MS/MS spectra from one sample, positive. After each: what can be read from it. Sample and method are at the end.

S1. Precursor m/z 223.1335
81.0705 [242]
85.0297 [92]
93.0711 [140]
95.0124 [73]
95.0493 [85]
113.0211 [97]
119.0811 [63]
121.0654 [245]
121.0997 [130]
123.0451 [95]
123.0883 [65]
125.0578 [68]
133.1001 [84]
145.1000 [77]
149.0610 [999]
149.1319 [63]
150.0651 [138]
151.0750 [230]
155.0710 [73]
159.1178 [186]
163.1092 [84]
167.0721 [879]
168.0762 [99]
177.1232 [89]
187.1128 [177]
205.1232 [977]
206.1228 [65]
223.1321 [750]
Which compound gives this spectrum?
The ion is C13H19O3+. This scan alone may not settle the call. Confidence 0.94. Retention time: 112 s.
Annotated peaks: 81.0705: C6H9+ | 93.0711: C7H9+ | 95.0124: C5H3O2+ | 95.0493: C6H7O+ | 121.0654: C8H9O+ | 123.0451: C7H7O2+ | 149.0610: C9H9O2+ | 149.1319: C11H17+ | 151.0750: C9H11O2+ | 155.0710: C8H11O3+ | 159.1178: C12H15+ | 187.1128: C13H15O+ | 205.1232: C13H17O2+ | 223.1321: C13H19O3+ precursor

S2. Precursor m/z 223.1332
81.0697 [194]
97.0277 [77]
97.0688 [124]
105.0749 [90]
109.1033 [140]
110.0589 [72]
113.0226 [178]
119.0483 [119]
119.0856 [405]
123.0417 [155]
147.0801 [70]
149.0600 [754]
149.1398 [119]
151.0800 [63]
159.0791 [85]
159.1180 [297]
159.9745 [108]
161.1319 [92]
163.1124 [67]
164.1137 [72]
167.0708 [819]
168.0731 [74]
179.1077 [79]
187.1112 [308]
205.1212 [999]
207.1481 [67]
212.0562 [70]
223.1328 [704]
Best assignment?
The ion is C13H19O3+. This scan alone may not settle the call. Confidence 0.96. Retention time: 113 s.
Annotated peaks: 81.0697: C6H9+ | 97.0277: C5H5O2+ | 113.0226: C5H5O3+ | 119.0856: C9H11+ | 147.0801: C10H11O+ | 149.0600: C9H9O2+ | 159.1180: C12H15+ | 161.1319: C12H17+ | 163.1124: C11H15O+ | 167.0708: C9H11O3+ | 179.1077: C11H15O2+ | 187.1112: C13H15O+ | 223.1328: C13H19O3+ precursor

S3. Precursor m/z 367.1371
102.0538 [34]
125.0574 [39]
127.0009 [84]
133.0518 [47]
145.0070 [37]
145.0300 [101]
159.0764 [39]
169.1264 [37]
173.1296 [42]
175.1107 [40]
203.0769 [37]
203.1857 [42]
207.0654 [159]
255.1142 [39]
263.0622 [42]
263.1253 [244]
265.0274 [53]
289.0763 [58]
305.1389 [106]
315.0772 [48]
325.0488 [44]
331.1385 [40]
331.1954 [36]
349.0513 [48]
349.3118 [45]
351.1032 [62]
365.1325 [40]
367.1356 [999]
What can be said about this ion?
Ion formula probably C16H24NaO8+. Retention time: 113 s.

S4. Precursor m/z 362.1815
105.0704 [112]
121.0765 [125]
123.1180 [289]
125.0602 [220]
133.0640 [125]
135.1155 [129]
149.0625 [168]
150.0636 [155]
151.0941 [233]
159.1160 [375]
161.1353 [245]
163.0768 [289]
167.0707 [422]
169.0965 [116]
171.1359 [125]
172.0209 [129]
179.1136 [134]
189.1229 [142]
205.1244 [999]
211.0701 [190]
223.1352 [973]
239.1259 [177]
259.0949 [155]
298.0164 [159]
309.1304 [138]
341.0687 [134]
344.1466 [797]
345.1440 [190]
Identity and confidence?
The ion is C16H28NO8+. This scan alone may not settle the call. Retention time: 113 s.

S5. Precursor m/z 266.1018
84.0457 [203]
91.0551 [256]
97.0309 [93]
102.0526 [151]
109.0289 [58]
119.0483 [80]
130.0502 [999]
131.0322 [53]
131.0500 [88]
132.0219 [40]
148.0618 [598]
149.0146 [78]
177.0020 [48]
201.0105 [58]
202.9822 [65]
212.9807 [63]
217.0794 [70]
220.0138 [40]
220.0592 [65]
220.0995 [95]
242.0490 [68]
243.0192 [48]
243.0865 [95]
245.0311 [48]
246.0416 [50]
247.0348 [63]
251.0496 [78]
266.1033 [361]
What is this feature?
[M+H]+ of C13H15NO5; a weak lead is N-Phenylacetylglutamic acid, O=C(O)CCC(NC(=O)Cc1ccccc1)C(=O)O or something close to it. This scan alone may not settle the call. Confidence 0.53. Retention time: 115 s.
Annotated peaks: 91.0551: C7H7+ | 109.0289: C6H5O2+ | 130.0502: C5H8NO3+ | 131.0500: C9H7O+ | 266.1033: C13H16NO5+ precursor
Chance of each structure for C13H15NO5 [M+H]+: N-Phenylacetylglutamic acid, O=C(O)CCC(NC(=O)Cc1ccccc1)C(=O)O (28%) | not listed (72%)

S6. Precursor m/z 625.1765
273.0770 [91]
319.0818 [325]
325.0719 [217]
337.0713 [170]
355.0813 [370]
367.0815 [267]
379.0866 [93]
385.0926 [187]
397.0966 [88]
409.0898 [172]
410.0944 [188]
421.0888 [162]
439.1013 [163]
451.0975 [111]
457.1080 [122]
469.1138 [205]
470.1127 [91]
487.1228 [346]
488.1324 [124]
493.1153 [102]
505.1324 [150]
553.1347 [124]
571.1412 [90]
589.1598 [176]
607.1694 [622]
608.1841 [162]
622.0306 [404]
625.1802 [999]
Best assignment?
The ion is C28H33O16+. Retention time: 116 s.

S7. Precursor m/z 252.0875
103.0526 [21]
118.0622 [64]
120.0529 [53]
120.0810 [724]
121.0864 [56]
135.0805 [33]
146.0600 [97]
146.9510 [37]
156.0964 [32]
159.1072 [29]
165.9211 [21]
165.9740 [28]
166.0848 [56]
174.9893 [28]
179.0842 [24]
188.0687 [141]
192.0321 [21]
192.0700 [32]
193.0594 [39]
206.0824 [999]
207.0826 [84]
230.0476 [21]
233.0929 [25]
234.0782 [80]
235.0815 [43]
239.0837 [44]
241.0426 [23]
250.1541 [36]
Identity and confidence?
Likely n-carboxyacetyl-d-phenylalanine, O=C(O)CC(=O)NC(Cc1ccccc1)C(=O)O (C12H13NO5, [M+H]+). Likely class: Carboxylic acids and derivatives. Confidence 0.73. Retention time: 120 s.
Annotated peaks: 120.0810: C8H10N+ phenylalanine immonium | 146.0600: C9H8NO+ | 206.0824: C11H12NO3+
Chance of each structure for C12H13NO5 [M+H]+: n-carboxyacetyl-d-phenylalanine, O=C(O)CC(=O)NC(Cc1ccccc1)C(=O)O (73%) | not listed (27%)

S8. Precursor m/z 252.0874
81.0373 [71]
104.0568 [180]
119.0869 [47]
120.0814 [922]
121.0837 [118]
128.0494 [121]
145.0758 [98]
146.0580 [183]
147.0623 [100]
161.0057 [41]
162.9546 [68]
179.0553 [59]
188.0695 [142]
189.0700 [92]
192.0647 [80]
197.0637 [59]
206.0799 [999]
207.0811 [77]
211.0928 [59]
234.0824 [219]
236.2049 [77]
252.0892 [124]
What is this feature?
Likely formula C12H13NO5 ([M+H]+, ion C12H14NO5+). Retention time: 122 s.

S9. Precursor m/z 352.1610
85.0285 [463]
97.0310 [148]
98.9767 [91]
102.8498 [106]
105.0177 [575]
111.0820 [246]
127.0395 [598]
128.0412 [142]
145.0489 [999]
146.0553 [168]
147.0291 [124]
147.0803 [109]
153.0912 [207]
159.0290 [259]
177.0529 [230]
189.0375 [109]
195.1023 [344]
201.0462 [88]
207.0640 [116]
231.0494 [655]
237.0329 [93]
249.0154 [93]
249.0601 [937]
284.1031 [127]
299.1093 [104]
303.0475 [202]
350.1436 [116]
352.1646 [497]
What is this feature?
Ion formula probably C14H26NO9+. This scan alone may not settle the call. Confidence 0.80. Retention time: 123 s.
Annotated peaks: 85.0285: C4H5O2+ | 105.0177: C3H5O4+ | 127.0395: C6H7O3+ | 145.0489: C6H9O4+ | 147.0291: C5H7O5+ | 147.0803: C10H11O+ | 153.0912: C9H13O2+ | 159.0290: C6H7O5+ | 195.1023: C11H15O3+ | 249.0601: C9H13O8+ | 352.1646: C14H26NO9+ precursor

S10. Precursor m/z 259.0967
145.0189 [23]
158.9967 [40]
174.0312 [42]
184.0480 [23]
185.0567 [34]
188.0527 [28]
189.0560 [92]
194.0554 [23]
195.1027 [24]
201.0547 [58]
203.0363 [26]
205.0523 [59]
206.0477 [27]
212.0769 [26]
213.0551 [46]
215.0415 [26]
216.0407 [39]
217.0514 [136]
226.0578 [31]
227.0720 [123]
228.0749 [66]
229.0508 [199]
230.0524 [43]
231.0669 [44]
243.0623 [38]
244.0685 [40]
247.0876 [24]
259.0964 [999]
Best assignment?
The ion is C15H15O4+. This scan alone may not settle the call. Retention time: 123 s.

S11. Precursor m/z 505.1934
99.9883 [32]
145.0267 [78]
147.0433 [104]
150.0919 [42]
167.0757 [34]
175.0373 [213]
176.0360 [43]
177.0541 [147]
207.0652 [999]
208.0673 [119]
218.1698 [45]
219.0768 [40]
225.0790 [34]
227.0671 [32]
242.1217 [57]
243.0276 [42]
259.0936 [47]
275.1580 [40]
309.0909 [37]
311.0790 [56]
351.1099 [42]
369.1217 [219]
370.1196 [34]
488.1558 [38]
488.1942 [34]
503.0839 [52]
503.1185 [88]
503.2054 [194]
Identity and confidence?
Ion formula probably C22H33O13+. This scan alone may not settle the call. Confidence 0.66. Retention time: 124 s.
Annotated peaks: 177.0541: C10H9O3+ | 207.0652: C11H11O4+
Chance of each structure for C22H32O13 [M+H]+: COc1cc(C=CC(=O)OCC2OC(OCC(O)C(C)(O)CO)C(O)C(O)C2O)cc(OC)c1O (16%) | COc1cc(C=CC(=O)OCC2OC(OCC(C)(O)C(O)CO)C(O)C(O)C2O)cc(OC)c1O (5%) | not listed (79%)

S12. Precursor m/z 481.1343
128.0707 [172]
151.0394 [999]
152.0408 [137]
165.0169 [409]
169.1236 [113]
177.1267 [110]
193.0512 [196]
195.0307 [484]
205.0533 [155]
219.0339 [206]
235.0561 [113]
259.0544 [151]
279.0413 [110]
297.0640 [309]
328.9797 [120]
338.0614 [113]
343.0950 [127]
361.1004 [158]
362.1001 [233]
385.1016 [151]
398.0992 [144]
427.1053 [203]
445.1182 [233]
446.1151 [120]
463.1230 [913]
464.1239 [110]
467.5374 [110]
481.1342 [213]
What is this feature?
The ion is C22H25O12+. This scan alone may not settle the call. Retention time: 126 s.

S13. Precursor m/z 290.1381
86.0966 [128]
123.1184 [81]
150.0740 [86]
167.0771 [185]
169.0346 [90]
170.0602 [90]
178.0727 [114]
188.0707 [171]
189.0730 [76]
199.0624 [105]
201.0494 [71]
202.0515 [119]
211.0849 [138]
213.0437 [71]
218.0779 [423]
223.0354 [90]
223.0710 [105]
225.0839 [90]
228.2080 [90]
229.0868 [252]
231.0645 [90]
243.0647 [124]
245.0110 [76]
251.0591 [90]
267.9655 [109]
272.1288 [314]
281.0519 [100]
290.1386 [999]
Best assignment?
Ion formula probably C16H20NO4+. This scan alone may not settle the call. Retention time: 126 s.

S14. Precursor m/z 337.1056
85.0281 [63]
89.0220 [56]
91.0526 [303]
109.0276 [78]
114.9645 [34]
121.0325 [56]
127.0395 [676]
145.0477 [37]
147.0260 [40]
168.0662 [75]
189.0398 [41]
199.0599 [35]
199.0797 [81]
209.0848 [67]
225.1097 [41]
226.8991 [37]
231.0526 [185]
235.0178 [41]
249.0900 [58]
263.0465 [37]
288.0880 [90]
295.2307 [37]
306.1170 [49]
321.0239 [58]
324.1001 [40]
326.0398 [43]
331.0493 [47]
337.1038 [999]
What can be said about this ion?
Low-mass fragments fit 168.0662 C8H10NO3+, 127.0395 C6H7O3+, 85.0281 C4H5O2+. No formula scored well. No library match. Retention time: 129 s.

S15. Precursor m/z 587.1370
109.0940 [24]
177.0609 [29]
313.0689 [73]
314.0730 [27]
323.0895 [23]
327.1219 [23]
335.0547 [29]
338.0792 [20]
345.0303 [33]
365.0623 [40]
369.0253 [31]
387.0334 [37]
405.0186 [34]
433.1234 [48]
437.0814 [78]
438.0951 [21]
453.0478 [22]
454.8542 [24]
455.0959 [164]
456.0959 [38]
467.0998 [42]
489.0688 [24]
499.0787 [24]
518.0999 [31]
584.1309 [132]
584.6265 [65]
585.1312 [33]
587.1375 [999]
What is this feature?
Likely formula C26H28O14 ([M+Na]+, ion C26H28NaO14+). Retention time: 137 s.

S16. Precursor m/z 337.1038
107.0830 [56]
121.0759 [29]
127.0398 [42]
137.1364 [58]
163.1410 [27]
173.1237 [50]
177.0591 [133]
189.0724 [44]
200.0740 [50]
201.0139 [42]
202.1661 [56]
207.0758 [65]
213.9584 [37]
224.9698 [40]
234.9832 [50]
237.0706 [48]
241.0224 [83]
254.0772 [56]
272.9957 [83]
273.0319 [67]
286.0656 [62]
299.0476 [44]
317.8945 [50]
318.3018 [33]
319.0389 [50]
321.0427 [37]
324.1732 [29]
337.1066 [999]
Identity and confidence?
Low-mass fragments fit 127.0398 C6H7O3+, 121.0759 C7H9N2+. No formula scored well. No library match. Retention time: 137 s.

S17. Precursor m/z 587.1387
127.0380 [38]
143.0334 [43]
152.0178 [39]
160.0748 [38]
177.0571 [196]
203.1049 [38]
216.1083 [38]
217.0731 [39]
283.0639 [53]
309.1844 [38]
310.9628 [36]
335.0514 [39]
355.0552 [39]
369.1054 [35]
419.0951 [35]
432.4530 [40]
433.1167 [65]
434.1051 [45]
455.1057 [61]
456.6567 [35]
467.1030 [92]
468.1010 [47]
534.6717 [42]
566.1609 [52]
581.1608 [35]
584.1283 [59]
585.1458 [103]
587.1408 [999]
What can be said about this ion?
The ion is C26H28NaO14+. This scan alone may not settle the call. Retention time: 138 s.

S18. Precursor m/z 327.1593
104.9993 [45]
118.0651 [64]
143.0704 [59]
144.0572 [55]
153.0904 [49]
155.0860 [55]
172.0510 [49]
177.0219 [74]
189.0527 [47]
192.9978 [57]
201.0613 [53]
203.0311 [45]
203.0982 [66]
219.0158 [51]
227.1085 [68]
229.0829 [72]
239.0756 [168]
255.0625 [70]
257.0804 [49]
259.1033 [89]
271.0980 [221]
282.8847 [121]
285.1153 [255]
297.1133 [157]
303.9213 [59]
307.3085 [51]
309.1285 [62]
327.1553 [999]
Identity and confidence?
Losses from the precursor: C4H8 to 271.0980. Low-mass fragments fit 155.0860 C12H11+, 143.0704 C7H11O3+, 118.0651 C8H8N+. No formula scored well. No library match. Retention time: 141 s.

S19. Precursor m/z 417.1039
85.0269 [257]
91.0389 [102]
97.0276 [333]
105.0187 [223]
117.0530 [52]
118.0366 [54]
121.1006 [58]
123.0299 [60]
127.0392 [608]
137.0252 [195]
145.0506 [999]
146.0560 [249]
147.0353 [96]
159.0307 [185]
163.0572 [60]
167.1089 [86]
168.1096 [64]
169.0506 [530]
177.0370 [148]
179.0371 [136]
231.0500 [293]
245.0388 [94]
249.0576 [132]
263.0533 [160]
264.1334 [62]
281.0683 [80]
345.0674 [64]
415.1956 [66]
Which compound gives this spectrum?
Ion formula probably C17H21O12+. This scan alone may not settle the call. Confidence 0.82. Retention time: 143 s.
Annotated peaks: 91.0389: C3H7O3+ | 105.0187: C3H5O4+ | 121.1006: C9H13+ | 123.0299: C3H7O5+ | 127.0392: C6H7O3+ | 145.0506: C6H9O4+ | 169.0506: C8H9O4+ | 231.0500: C9H11O7+

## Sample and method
Source: Citrus sinensis
MS platform: maXis 4G
Preparation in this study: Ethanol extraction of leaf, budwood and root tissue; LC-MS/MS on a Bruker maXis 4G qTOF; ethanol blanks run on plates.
Run details: health: Sick; disease rating: 4; setting: orchard grove; extract: ethanol; material: Leaf; strain: Valencia scion; genotype: rootstock Swingle
Study: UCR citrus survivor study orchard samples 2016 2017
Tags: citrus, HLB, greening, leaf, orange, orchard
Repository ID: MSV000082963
